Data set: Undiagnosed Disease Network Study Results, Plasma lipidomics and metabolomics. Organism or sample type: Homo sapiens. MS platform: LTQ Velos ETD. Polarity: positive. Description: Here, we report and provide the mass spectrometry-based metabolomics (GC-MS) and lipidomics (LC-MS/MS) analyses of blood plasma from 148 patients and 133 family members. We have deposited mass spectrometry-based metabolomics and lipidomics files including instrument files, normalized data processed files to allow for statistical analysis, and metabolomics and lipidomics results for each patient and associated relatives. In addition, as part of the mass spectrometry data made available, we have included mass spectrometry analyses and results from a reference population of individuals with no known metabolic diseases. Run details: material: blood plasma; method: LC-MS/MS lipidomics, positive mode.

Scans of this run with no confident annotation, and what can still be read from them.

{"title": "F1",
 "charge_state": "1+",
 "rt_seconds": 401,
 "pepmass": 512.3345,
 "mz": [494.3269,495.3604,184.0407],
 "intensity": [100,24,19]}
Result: Ion formula probably C24H51NO8P+. A better scan would help confirm this.

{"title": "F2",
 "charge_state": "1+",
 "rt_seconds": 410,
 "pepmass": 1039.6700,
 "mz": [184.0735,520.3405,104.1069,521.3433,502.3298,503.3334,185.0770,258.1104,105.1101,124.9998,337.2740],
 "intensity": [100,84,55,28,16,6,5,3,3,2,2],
 "annotation": ["C5H15NO4P+","","C5H14NO+","","","","","","","",""]}
Result: Ion formula probably C52H101N2O14P2+. Likely class: Glycerophospholipids. Estimated probability 0.84.

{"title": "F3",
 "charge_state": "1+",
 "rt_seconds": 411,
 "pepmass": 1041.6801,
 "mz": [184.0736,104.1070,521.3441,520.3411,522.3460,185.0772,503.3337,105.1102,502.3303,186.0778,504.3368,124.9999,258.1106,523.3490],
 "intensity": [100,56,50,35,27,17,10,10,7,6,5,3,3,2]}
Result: Ion formula probably C52H101N2O14P2+. The selected precursor is its M+2 isotope peak. Estimated probability 0.73.

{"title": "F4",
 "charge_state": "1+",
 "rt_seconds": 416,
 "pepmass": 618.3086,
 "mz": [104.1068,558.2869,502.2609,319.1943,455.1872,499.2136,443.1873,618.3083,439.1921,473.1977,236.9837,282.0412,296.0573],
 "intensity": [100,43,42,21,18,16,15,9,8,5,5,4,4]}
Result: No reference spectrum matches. Candidate ion formulas, none certain: C33H48NO8S+ (score 0.13, explains 92%). Precursor loses C2H4O2 to 558.2869. By mass alone: 104.1068 C5H14NO+. Often a marker: 104.1068 (choline); isomers are possible.

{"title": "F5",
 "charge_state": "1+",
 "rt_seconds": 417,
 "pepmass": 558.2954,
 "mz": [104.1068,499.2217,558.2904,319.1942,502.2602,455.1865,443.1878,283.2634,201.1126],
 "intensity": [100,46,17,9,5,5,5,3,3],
 "annotation": ["C5H14NO+","C23H41KO7P+","C26H50KNO7P+ (precursor)","","","","","",""]}
Result: Probably LPC 18:2, C26H50NO7P, as [M+K]+. This ion alone may not settle the call. Estimated probability 0.79.

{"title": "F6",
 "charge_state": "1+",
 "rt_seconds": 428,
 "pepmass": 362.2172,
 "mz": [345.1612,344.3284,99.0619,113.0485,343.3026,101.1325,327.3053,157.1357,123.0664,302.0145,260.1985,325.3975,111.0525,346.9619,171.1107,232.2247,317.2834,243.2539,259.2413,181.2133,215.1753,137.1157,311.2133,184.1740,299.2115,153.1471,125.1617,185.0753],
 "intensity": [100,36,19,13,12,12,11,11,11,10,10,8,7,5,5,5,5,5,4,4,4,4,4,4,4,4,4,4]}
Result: Composition C17H32NO7+; not identified further. A better scan would help confirm this. Some main peaks are unassigned, so the spectrum may be mixed.

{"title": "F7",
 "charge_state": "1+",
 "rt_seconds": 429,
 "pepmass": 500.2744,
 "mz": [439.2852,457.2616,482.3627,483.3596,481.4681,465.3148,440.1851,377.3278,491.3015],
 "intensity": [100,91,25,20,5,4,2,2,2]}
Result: Composition C23H44NNaO7P+; not identified further. A better scan would help confirm this.

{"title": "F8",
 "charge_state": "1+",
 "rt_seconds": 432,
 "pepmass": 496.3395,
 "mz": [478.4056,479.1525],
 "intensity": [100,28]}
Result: Ion formula probably C24H51NO7P+. Some main peaks are unassigned, so the spectrum may be mixed.

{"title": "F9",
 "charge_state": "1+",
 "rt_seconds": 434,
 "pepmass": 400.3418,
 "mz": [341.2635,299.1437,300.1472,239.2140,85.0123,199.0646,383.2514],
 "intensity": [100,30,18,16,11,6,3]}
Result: Composition C23H46NO4+; not identified further. Some main peaks are unassigned, so the spectrum may be mixed.

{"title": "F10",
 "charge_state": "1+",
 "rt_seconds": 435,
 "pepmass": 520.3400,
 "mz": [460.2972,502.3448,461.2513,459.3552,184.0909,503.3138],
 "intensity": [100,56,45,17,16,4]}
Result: Composition C26H51NO7P+; not identified further. A better scan would help confirm this.

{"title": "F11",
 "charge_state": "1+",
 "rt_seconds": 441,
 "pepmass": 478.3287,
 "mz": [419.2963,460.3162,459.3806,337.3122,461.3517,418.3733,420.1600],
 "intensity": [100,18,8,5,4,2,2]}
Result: Composition C24H49NO6P+; not identified further. A better scan would help confirm this.

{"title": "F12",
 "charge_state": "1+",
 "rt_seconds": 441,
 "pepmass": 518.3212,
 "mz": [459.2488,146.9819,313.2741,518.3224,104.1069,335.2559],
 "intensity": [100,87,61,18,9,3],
 "annotation": ["C21H41NaO7P+","C2H5NaO4P+","C19H37O3+","C24H50NNaO7P+ (precursor)","C5H14NO+",""]}
Result: A weak lead: LPC 16:0, C24H50NO7P, [M+Na]+. Estimated probability 0.64.

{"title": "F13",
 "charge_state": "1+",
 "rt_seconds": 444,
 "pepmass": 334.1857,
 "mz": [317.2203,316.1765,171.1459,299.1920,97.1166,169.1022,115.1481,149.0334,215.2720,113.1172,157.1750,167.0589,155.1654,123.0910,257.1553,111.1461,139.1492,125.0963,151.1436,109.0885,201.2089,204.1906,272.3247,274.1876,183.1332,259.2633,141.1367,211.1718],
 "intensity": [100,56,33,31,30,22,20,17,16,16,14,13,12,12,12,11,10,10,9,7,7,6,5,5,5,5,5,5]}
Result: Composition C15H28NO7+; not identified further. A better scan would help confirm this. Some main peaks are unassigned, so the spectrum may be mixed.

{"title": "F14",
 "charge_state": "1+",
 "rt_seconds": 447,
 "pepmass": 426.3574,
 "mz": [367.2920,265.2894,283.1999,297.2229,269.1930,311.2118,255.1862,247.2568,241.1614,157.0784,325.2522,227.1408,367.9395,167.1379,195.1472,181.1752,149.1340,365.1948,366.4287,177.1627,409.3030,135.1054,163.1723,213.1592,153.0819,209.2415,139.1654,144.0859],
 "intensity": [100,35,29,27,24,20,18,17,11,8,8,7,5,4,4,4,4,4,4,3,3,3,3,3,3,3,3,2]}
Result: Composition C25H48NO4+; not identified further. A better scan would help confirm this. Some main peaks are unassigned, so the spectrum may be mixed.

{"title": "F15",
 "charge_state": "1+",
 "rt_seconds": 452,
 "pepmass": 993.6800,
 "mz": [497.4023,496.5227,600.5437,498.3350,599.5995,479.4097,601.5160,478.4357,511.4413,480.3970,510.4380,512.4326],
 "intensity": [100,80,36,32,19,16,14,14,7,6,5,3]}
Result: Ion formula probably C48H101N2O14P2+. The selected precursor is its M+2 isotope peak. Estimated probability 0.67.
